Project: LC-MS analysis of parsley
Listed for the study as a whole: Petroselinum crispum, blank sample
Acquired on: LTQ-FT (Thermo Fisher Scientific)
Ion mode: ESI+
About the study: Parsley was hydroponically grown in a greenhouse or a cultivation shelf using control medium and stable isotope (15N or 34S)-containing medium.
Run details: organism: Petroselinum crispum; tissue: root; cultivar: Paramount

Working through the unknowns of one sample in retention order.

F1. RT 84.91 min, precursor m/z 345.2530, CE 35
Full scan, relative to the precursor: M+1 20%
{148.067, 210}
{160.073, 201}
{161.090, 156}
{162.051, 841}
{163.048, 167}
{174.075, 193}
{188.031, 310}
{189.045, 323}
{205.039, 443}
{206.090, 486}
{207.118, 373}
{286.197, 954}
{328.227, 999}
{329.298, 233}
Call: Ion formula probably C21H33N2O2+. Some main peaks are unassigned, so the spectrum may be mixed.

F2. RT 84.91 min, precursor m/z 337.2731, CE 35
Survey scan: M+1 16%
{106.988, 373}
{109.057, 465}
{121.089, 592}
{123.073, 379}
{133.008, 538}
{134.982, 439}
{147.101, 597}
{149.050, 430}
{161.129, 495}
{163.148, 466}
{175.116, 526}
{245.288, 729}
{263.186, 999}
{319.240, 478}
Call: Ion formula probably C21H37O3+. A better scan would help confirm this. Some main peaks are unassigned, so the spectrum may be mixed.

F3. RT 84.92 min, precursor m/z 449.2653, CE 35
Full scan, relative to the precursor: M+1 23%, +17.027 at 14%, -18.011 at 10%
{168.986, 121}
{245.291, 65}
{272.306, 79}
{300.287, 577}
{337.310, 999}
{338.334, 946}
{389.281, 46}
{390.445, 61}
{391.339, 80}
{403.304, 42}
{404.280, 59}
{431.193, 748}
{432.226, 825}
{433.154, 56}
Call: Ion formula probably C22H42O7P+. A better scan would help confirm this. Some main peaks are unassigned, so the spectrum may be mixed.

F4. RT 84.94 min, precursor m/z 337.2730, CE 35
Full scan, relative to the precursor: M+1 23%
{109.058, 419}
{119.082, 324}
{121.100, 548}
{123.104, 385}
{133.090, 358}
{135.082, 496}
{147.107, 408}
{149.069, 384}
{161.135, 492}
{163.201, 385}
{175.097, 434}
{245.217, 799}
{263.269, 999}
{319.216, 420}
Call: Ion formula probably C21H37O3+. A better scan would help confirm this. Some main peaks are unassigned, so the spectrum may be mixed.

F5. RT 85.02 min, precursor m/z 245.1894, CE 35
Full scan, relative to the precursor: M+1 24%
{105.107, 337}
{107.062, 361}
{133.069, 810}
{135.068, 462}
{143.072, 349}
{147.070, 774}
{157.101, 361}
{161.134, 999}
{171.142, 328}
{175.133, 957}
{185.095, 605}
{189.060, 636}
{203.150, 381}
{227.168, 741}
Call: Small ions: 157.101 C12H13+.

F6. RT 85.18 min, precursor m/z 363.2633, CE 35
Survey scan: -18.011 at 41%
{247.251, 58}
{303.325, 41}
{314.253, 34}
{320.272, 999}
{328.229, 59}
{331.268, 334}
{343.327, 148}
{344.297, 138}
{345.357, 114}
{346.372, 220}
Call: Ion formula probably C21H35N2O3+. A better scan would help confirm this. Some main peaks are unassigned, so the spectrum may be mixed.

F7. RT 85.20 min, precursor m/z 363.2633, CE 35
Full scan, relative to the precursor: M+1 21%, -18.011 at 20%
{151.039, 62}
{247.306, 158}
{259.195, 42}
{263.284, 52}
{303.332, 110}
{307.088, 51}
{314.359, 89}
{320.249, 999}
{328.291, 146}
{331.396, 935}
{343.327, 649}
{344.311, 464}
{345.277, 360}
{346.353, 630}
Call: Ion formula probably C21H35N2O3+. A better scan would help confirm this. Some main peaks are unassigned, so the spectrum may be mixed.

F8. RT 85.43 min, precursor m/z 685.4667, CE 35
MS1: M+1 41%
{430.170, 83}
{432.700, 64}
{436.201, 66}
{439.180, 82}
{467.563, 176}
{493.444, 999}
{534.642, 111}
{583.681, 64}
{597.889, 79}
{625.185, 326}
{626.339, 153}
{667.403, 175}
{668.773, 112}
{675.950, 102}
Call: Ion formula probably C41H65O8+. A better scan would help confirm this. Some main peaks are unassigned, so the spectrum may be mixed.

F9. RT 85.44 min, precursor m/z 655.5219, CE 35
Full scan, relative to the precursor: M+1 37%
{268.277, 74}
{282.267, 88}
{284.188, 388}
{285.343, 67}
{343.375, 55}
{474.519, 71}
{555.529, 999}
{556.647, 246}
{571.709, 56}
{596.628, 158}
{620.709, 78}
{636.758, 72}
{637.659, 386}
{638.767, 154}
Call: Reads as inorganic or metal-containing ion. (p = 0.65)

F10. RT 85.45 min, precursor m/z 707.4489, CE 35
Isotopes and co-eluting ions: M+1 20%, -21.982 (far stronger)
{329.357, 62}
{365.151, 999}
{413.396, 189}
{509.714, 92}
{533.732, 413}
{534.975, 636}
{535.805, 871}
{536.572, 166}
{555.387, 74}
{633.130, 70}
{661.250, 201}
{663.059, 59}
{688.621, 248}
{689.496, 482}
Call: Ion formula probably C41H64NaO8+. This ion alone may not settle the call. Some main peaks are unassigned, so the spectrum may be mixed.

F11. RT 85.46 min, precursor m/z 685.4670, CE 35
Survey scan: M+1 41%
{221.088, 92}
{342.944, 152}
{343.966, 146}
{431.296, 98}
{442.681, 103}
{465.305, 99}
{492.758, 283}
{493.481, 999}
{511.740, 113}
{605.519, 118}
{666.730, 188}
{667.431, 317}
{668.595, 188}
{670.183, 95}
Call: Ion formula probably C41H65O8+. A better scan would help confirm this. Some main peaks are unassigned, so the spectrum may be mixed.

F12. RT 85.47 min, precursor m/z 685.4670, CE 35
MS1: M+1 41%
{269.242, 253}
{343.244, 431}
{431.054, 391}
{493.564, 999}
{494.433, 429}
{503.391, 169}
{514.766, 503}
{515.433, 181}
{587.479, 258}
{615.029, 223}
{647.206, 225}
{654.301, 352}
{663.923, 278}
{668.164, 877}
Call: Ion formula probably C41H65O8+. A better scan would help confirm this. Some main peaks are unassigned, so the spectrum may be mixed.

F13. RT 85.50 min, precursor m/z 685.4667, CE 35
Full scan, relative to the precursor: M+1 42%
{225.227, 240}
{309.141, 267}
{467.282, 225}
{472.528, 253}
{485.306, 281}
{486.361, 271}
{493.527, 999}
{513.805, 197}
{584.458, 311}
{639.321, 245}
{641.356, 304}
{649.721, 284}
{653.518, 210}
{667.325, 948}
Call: Ion formula probably C41H65O8+. A better scan would help confirm this. Some main peaks are unassigned, so the spectrum may be mixed.

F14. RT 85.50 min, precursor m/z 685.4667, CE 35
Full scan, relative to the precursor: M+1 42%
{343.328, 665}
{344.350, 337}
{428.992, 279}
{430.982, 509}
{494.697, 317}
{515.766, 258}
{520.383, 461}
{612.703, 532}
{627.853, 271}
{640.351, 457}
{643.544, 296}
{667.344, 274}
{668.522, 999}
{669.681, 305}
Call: Ion formula probably C41H65O8+. A better scan would help confirm this. Some main peaks are unassigned, so the spectrum may be mixed.

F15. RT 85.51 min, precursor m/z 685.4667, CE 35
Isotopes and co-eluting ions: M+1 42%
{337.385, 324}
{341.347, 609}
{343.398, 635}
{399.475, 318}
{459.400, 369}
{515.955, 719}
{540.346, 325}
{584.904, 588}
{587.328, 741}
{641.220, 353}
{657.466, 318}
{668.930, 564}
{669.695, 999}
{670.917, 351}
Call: Ion formula probably C41H65O8+. A better scan would help confirm this. Some main peaks are unassigned, so the spectrum may be mixed.

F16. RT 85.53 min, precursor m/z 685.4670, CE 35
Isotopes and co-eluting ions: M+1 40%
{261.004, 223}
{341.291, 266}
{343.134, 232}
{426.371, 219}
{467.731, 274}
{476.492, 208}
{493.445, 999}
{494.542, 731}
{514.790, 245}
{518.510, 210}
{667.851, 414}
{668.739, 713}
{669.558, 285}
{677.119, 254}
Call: Ion formula probably C41H65O8+. A better scan would help confirm this. Some main peaks are unassigned, so the spectrum may be mixed.

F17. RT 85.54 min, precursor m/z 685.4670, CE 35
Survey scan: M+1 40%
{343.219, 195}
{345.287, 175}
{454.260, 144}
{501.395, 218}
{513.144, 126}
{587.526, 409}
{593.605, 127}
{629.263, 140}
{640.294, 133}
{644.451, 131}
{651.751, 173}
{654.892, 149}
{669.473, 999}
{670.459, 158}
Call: Ion formula probably C41H65O8+. A better scan would help confirm this. Some main peaks are unassigned, so the spectrum may be mixed.

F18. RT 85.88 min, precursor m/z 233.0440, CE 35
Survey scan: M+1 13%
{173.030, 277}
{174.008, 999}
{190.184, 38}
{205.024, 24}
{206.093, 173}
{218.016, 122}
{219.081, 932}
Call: Reads as inorganic or metal-containing ion. A better scan would help confirm this. (p = 0.78)

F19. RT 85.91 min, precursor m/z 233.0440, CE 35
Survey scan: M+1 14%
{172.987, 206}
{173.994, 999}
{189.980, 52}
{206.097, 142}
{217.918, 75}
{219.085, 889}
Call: Reads as inorganic or metal-containing ion. A better scan would help confirm this. (p = 0.78)

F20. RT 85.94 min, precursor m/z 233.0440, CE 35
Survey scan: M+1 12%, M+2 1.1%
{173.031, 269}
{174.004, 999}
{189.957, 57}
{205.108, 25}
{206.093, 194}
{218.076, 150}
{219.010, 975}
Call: Reads as inorganic or metal-containing ion. A better scan would help confirm this. (p = 0.78)

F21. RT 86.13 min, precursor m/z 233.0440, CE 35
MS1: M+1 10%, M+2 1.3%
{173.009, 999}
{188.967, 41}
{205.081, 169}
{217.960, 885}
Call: Reads as inorganic or metal-containing ion. A better scan would help confirm this. (p = 0.78)

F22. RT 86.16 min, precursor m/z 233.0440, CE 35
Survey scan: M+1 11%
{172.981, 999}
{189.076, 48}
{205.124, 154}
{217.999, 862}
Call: Reads as inorganic or metal-containing ion. A better scan would help confirm this. (p = 0.78)

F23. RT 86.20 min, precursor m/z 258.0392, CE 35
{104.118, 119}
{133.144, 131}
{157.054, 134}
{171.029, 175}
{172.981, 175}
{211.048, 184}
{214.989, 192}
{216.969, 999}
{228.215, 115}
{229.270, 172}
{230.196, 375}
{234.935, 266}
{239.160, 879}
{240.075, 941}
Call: Not annotated.

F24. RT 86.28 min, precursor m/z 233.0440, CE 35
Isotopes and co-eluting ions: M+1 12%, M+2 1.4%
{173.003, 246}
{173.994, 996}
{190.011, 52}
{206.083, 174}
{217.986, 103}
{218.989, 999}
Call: Reads as inorganic or metal-containing ion. A better scan would help confirm this. (p = 0.78)

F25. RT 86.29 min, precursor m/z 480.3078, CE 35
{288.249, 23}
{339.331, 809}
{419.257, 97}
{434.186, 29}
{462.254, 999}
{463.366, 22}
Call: Composition C23H47NO7P+; not identified further. A better scan would help confirm this. Some main peaks are unassigned, so the spectrum may be mixed. The spectrum may be mixed.

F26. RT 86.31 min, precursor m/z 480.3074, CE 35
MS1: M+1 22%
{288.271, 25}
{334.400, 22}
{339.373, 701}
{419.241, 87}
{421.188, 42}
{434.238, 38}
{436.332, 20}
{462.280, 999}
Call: Composition C23H47NO7P+; not identified further. A better scan would help confirm this. Some main peaks are unassigned, so the spectrum may be mixed.

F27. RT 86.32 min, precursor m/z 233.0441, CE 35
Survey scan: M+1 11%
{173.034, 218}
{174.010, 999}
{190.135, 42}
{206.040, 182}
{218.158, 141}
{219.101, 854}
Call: Reads as inorganic or metal-containing ion. A better scan would help confirm this. (p = 0.78)

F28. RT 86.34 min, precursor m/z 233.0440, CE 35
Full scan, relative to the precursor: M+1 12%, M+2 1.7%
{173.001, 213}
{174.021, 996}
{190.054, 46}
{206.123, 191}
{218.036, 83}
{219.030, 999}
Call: Reads as inorganic or metal-containing ion. A better scan would help confirm this. (p = 0.78)

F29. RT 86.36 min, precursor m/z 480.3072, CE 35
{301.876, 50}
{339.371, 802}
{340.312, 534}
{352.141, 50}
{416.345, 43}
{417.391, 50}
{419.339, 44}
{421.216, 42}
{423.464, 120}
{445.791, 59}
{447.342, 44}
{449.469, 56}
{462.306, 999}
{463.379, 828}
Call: Composition C23H47NO7P+; not identified further. A better scan would help confirm this. Some main peaks are unassigned, so the spectrum may be mixed. The spectrum may be mixed.
